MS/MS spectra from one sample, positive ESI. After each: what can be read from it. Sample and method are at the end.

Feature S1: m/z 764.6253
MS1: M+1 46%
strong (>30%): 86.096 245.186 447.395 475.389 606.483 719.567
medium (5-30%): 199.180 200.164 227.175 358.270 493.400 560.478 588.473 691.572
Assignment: Mass differences fit C2H7N to 719.567. By mass alone: 86.096 C5H12N+. Often a marker: 86.096 (leucine or isoleucine immonium); isomers are possible. tR 259 s. CE 35.

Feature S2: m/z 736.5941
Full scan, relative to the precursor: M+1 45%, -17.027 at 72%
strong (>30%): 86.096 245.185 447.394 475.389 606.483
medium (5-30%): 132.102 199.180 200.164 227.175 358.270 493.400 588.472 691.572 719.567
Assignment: Mass differences fit NH3 to 719.567, CH3NO to 691.572. By mass alone: 132.102 C6H14NO2+, 86.096 C5H12N+. Often a marker: 86.096 (leucine or isoleucine immonium); isomers are possible. tR 259 s. CE 35.

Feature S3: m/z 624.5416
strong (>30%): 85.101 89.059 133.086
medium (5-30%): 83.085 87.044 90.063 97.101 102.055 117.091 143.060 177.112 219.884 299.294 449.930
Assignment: Likely formula C34H70O8 ([M+NH4]+, ion C34H74NO8+). Class: Organooxygen compounds. The spectrum may be mixed. tR 261 s. CE 35.
Peaks:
  83.085 C6H11+
  85.101 C6H13+
  87.044 C4H7O2+
  97.101 C7H13+
  117.091 C6H13O2+
  299.294 C19H39O2+

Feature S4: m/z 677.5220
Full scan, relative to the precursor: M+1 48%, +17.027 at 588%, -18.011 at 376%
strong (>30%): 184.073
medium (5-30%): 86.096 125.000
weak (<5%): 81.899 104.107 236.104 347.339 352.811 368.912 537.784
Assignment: A weak lead: LPC 28:2 or its isomer PC O-28:2, C36H70NO7P, [M+NH4]+. tR 261 s. CE 35.
Peaks:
  86.096 C5H12N+
  125.000 C2H6O4P+
  184.073 C5H15NO4P+

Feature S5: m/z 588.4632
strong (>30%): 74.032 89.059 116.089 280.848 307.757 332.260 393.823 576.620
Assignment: Ion formula probably C36H62NO5+. A better scan would help confirm this. Some main peaks are unassigned, so the spectrum may be mixed. tR 263 s. CE 35.

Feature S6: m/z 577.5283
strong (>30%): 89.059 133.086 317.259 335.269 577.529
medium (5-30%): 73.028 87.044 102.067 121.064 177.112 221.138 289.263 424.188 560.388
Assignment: By mass alone: 121.064 C8H9O+, 89.059 C4H9O2+, 87.044 C4H7O2+, 73.028 C3H5O2+. Often a marker: 89.059 (polyethylene glycol unit); isomers are possible. The spectrum may be mixed. tR 264 s. CE 35.

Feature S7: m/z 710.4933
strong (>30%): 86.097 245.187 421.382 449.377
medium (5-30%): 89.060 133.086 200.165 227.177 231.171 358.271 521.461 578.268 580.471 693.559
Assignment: By mass alone: 89.060 C4H9O2+, 86.097 C5H12N+. Often a marker: 89.060 (polyethylene glycol unit), 86.097 (leucine or isoleucine immonium); isomers are possible. tR 264 s. CE 35.

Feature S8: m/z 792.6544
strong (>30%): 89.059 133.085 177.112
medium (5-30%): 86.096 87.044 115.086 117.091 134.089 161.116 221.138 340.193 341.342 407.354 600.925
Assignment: By mass alone: 117.091 C6H13O2+, 115.086 C5H11N2O+, 89.059 C4H9O2+, 87.044 C4H7O2+, 86.096 C5H12N+. Often a marker: 89.059 (polyethylene glycol unit); isomers are possible. tR 266 s. CE 35.

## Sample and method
Source: Homo sapiens
Acquired on: Obitrap ID-X Tribrid
Study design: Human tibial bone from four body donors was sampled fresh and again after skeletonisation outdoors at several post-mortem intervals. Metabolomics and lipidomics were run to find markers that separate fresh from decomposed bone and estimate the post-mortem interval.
Decomposition stage: Skeletonised
Material: tibial bone
Clinical group: deceased body donor
Time: 219 days post-mortem
Method: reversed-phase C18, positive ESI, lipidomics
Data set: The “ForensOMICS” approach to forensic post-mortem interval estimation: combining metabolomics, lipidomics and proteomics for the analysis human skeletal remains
